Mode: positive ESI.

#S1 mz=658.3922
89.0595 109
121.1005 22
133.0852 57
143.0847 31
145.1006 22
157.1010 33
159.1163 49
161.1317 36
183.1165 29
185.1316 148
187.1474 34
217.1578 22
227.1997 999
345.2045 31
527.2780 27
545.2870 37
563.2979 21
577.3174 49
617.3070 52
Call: Low-mass fragments fit 133.0852 C6H13O3+, 89.0595 C4H9O2+. Elutes at 10.5 min.

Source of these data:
Source given for the study: environmental samples
Acquired on: Q Exactive
Study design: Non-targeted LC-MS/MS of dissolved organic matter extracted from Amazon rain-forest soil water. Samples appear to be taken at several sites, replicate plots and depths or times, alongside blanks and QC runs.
Run details: method: C18 reverse phase, positive mode, Q Exactive; material: soil dissolved organic matter; extract: solid phase extraction (PPL), methanol; setting: Amazon rain-forest soil
Study: Soil DOM
